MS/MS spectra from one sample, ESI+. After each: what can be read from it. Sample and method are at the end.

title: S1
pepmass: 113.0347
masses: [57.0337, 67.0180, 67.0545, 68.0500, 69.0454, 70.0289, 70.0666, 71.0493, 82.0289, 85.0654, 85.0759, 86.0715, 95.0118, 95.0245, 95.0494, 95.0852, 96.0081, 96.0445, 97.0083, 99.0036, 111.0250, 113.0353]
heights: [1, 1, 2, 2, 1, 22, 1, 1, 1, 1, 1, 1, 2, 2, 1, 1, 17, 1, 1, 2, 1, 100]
ann: [null, null, null, null, "C3H5N2+ (loss of CO2)", "C3H4NO+ (loss of HNCO)", null, null, null, null, null, null, null, "C4H3N2O+ (loss of H2O)", null, null, "C4H2NO2+ (loss of NH3)", null, null, null, null, "C4H5N2O2+ precursor"]
Result: [M+H]+ of C4H4N2O2; best candidate, uncertain: Uracil, O=c1cc[nH]c(=O)[nH]1. This scan alone may not settle the call. Elutes at 4.4 min. Energy setting: 32.
Candidates for C4H4N2O2 [M+H]+, with the chance of each: Uracil, O=c1cc[nH]c(=O)[nH]1, p=0.62; something else, p=0.38

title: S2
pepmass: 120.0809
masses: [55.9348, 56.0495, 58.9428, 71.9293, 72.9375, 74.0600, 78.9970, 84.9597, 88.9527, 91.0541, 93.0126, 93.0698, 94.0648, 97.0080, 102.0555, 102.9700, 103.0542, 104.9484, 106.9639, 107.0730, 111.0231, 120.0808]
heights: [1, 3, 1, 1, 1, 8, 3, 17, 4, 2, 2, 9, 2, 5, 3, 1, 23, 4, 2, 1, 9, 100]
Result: The ion is C8H10N+. Elutes at 4.4 min. Energy setting: 32.

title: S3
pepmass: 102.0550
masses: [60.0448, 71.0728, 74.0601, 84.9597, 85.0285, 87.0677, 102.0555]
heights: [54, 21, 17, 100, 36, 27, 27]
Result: The ion is C4H8NO2+. Possibly formed in the source. The spectrum may be mixed. Elutes at 4.4 min. Energy setting: 32.

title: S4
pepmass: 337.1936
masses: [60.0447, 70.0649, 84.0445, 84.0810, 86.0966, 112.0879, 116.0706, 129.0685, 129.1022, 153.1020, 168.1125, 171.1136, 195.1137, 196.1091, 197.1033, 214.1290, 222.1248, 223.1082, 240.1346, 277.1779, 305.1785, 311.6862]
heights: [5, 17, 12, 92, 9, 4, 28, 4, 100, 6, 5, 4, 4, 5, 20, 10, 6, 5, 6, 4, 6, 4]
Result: By mass alone: 153.1020 C8H13N2O+, 129.1022 C6H13N2O+, 116.0706 C5H10NO2+, 86.0966 C5H12N+, 84.0810 C5H10N+, 84.0445 C4H6NO+, 70.0649 C4H8N+, 60.0447 C2H6NO+. No confident formula. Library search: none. The spectrum may be mixed. Elutes at 4.4 min. Energy setting: 32.

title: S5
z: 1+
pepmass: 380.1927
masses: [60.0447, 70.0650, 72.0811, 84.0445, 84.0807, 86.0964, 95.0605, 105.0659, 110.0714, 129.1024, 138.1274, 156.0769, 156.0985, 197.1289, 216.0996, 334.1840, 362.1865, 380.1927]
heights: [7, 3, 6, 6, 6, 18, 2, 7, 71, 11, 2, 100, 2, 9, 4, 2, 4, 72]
ann: ["C2H6NO+", null, "C4H10N+", "C4H6NO+", "C5H10N+", "C5H12N+", null, "C3H9N2O2+", "C5H8N3+", "C6H13N2O+", null, "C6H10N3O2+", null, "C10H17N2O2+", null, null, null, "C17H26N5O5+ precursor"]
Result: Ion formula probably C17H26N5O5+. Elutes at 4.4 min. Energy setting: 32.

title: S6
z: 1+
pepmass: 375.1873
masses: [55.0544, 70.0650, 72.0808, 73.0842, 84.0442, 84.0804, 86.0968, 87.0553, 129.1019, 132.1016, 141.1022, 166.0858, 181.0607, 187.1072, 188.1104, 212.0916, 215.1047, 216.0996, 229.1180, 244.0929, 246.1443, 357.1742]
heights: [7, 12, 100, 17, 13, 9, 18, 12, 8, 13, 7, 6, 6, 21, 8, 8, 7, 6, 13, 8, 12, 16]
ann: ["C4H7+", "C4H8N+", "C4H10N+", null, "C4H6NO+", "C5H10N+", "C5H12N+", "C3H7N2O+", "C6H13N2O+", "C6H14NO2+", "C7H13N2O+", "C9H12NO2+", "C8H9N2O3+", "C8H15N2O3+", null, "C10H14NO4+", null, null, "C10H17N2O4+", "C9H14N3O5+", "C10H20N3O4+", null]
Result: Tentatively Glu-Asn-Leu, CC(C)CC(NC(=O)C(CC(N)=O)NC(=O)C(N)CCC(=O)O)C(=O)O or a related isomer (C15H26N4O7, [M+H]+). This scan alone may not settle the call. Elutes at 4.5 min. Energy setting: 32.
Candidates for C15H26N4O7 [M+H]+, with the chance of each: Glu-Asn-Leu, CC(C)CC(NC(=O)C(CC(N)=O)NC(=O)C(N)CCC(=O)O)C(=O)O, p=0.08; Glu-Asn-Ile, CCC(C)C(NC(=O)C(CC(N)=O)NC(=O)C(N)CCC(=O)O)C(=O)O, p=0.05; something else, p=0.87

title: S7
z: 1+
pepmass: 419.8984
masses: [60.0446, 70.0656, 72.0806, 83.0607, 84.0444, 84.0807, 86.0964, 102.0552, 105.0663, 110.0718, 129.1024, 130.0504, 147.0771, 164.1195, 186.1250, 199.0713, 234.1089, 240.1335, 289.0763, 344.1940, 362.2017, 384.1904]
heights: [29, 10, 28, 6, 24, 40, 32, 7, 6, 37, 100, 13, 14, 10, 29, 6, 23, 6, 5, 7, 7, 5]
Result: By mass alone: 147.0771 C5H11N2O3+, 130.0504 C5H8NO3+, 129.1024 C6H13N2O+, 105.0663 C3H9N2O2+, 102.0552 C4H8NO2+, 86.0964 C5H12N+, 84.0807 C5H10N+, 84.0444 C4H6NO+, 83.0607 C4H7N2+, 72.0806 C4H10N+, 70.0656 C4H8N+, 60.0446 C2H6NO+. No confident formula. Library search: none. The spectrum may be mixed. Elutes at 4.5 min. Energy setting: 32.

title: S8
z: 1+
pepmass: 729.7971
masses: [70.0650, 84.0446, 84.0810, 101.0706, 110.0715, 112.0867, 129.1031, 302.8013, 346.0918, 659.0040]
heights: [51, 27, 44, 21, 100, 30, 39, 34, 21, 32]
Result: By mass alone: 112.0867 C5H10N3+, 110.0715 C5H8N3+, 101.0706 C4H9N2O+, 84.0810 C5H10N+, 84.0446 C4H6NO+, 70.0650 C4H8N+. No confident formula. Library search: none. Elutes at 4.5 min. Energy setting: 32.

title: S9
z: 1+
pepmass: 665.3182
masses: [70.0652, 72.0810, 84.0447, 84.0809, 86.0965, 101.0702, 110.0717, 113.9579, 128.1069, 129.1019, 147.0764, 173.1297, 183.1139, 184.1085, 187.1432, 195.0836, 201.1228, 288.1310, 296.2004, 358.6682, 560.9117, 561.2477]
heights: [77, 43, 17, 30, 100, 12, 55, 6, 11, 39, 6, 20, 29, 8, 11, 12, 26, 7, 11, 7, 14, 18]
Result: By mass alone: 147.0764 C5H11N2O3+, 129.1019 C6H13N2O+, 128.1069 C7H14NO+, 110.0717 C5H8N3+, 86.0965 C5H12N+, 84.0809 C5H10N+, 84.0447 C4H6NO+, 72.0810 C4H10N+, 70.0652 C4H8N+. No confident formula. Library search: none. Elutes at 4.5 min. Energy setting: 32.

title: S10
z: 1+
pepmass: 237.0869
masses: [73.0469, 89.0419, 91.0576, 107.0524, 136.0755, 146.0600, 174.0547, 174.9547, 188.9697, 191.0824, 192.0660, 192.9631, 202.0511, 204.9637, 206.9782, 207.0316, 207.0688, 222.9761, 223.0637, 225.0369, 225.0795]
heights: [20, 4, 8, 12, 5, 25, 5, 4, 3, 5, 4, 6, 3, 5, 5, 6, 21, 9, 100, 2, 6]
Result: Likely siloxane background ion. The spectrum may be mixed. Elutes at 4.5 min. Energy setting: 32.

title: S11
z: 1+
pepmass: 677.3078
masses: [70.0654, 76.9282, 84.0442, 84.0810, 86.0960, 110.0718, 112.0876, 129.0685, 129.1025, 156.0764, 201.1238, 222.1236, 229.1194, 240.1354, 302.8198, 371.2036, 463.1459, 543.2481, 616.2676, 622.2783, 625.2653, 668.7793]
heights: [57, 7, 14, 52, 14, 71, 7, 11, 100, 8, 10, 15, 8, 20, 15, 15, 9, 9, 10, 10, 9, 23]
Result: By mass alone: 156.0764 C6H10N3O2+, 129.1025 C6H13N2O+, 110.0718 C5H8N3+, 86.0960 C5H12N+, 84.0810 C5H10N+, 84.0442 C4H6NO+, 70.0654 C4H8N+. No confident formula. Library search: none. The spectrum may be mixed. Elutes at 4.5 min. Energy setting: 32.

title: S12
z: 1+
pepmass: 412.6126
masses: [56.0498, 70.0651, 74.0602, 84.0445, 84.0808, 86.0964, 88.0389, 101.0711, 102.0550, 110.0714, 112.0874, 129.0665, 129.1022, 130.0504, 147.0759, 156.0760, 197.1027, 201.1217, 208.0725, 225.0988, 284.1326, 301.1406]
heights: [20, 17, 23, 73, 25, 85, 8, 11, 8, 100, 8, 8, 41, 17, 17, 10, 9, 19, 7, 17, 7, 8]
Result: By mass alone: 130.0504 C5H8NO3+, 129.1022 C6H13N2O+, 129.0665 C5H9N2O2+, 112.0874 C5H10N3+, 110.0714 C5H8N3+, 102.0550 C4H8NO2+, 101.0711 C4H9N2O+, 88.0389 C3H6NO2+, 86.0964 C5H12N+, 84.0808 C5H10N+, 84.0445 C4H6NO+, 74.0602 C3H8NO+, 70.0651 C4H8N+, 56.0498 C3H6N+. No confident formula. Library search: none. The spectrum may be mixed. Elutes at 4.5 min. Energy setting: 32.

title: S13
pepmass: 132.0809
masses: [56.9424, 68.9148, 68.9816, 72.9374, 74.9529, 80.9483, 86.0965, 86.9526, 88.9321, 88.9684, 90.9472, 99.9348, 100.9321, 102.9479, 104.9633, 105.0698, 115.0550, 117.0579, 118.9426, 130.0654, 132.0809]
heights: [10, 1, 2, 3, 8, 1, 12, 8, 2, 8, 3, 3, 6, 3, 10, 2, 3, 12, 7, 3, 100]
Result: The ion is C9H10N+. This scan alone may not settle the call. Elutes at 4.5 min. Energy setting: 32.

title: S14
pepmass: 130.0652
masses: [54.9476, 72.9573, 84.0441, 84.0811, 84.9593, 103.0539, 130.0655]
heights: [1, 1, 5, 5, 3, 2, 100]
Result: The ion is C9H8N+. Possibly formed in the source. Elutes at 4.5 min. Energy setting: 32.

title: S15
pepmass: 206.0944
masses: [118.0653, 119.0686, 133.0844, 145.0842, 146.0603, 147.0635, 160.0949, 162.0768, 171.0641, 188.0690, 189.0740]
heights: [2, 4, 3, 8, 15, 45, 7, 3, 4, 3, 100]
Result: Ion formula probably C7H14N3O4+. What was isolated is the M+2 isotope of that ion. The spectrum may be mixed. Elutes at 4.5 min. Energy setting: 32.

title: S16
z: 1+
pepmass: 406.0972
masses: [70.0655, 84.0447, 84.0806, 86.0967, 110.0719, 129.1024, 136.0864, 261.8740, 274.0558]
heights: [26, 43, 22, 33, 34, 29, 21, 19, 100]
ann: ["C4H8N+", "C4H6NO+", "C5H10N+", "C5H12N+", "C5H8N3+", "C6H13N2O+", "C7H10N3+", null, null]
Result: [M+Na]+ of C14H17N5O8, probably S-N6-succinyladenosine, O=C(O)CC(Nc1ncnc2c1ncn2C1OC(CO)C(O)C1O)C(=O)O. Class: Purine nucleosides. This scan alone may not settle the call. Elutes at 4.5 min. Energy setting: 32.
Candidates for C14H17N5O8 [M+Na]+, with the chance of each: S-N6-succinyladenosine, O=C(O)CC(Nc1ncnc2c1ncn2C1OC(CO)C(O)C1O)C(=O)O, p=0.81; something else, p=0.19

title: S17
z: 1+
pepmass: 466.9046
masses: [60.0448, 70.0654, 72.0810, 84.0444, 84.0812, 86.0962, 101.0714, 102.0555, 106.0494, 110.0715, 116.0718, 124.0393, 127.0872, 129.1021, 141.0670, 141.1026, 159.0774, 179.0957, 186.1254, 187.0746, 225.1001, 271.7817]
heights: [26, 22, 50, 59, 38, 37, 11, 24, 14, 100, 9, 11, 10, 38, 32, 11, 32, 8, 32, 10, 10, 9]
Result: By mass alone: 141.1026 C7H13N2O+, 129.1021 C6H13N2O+, 127.0872 C6H11N2O+, 124.0393 C6H6NO2+, 110.0715 C5H8N3+, 106.0494 C3H8NO3+, 102.0555 C4H8NO2+, 101.0714 C4H9N2O+, 86.0962 C5H12N+, 84.0812 C5H10N+, 84.0444 C4H6NO+, 72.0810 C4H10N+, 70.0654 C4H8N+, 60.0448 C2H6NO+. No confident formula. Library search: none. The spectrum may be mixed. Elutes at 4.5 min. Energy setting: 32.

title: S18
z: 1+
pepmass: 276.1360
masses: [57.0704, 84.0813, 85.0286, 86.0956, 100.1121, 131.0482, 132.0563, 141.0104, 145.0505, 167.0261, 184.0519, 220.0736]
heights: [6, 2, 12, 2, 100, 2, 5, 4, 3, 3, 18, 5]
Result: Formula candidates: C12H23NO4P+, score 0.61; C13H23ClNO3+, score 0.24. Top candidate: [M+H]+ of C12H22NO4P. Assuming C12H23NO4P+: fragments: 220.0736 C8H15NO4P+, 100.1121 C6H14N+, 57.0704 C4H9+. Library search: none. Elutes at 4.5 min. Energy setting: 32.

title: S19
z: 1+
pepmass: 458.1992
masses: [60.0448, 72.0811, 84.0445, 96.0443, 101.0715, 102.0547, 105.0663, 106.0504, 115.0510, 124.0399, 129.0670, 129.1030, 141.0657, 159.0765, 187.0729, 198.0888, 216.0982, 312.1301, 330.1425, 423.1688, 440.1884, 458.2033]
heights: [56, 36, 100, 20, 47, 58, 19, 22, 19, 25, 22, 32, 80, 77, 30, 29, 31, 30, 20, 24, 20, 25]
ann: ["C2H6NO+", "C4H10N+", "C4H6NO+", "C5H6NO+", "C4H9N2O+", "C4H8NO2+", "C3H9N2O2+", "C3H8NO3+", "C4H7N2O2+", "C6H6NO2+", null, "C6H13N2O+", "C6H9N2O2+", "C6H11N2O3+", "C8H7N6+", "C10H14O4+•", "C8H14N3O4+", "C12H18N5O5+", null, null, "C17H26N7O7+ (loss of H2O)", "C17H28N7O8+ precursor"]
Result: Likely formula C17H27N7O8 ([M+H]+, ion C17H28N7O8+). This scan alone may not settle the call. The spectrum may be mixed. Elutes at 4.6 min. Energy setting: 32.

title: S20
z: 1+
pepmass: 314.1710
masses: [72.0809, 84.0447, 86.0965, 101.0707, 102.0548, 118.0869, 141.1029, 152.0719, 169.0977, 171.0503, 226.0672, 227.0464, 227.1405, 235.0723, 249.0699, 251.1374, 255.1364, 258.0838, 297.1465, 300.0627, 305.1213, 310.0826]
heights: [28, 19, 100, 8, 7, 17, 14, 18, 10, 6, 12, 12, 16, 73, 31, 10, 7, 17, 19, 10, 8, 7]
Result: The ion is C14H24N3O5+. Another ion of the same compound would help confirm this. The spectrum may be mixed. Elutes at 4.6 min. Energy setting: 32.

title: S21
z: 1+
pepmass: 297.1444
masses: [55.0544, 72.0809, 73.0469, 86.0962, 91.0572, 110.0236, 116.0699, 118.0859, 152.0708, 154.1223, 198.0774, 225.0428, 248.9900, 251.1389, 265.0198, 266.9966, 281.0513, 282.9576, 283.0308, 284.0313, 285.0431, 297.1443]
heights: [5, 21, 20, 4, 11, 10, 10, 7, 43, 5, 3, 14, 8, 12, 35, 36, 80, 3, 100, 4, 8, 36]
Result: Ion formula probably C14H21N2O5+. Another ion of the same compound would help confirm this. Much of the strong signal is not assigned to this ion. The spectrum may be mixed. Elutes at 4.6 min. Energy setting: 32.

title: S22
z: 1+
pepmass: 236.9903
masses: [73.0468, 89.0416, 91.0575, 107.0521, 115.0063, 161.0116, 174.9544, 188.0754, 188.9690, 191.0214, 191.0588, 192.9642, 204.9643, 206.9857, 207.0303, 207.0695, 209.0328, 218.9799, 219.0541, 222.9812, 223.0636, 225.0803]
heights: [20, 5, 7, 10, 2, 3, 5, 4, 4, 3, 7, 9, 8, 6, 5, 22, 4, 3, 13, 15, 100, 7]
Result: Likely siloxane background ion. The spectrum may be mixed. Elutes at 4.6 min. Energy setting: 32.

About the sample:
Acquired on: Thermo Q Exactive HF-X Orbitrap
Study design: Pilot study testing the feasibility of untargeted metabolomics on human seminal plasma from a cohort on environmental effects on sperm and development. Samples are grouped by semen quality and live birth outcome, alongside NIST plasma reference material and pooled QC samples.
Run type: pooled QC
Run details: chromatography: Reversed phase; Acquity UPLC HSS T3 C18 (100 x 2.1mm, 1.8um); material: Seminal plasma
Dataset: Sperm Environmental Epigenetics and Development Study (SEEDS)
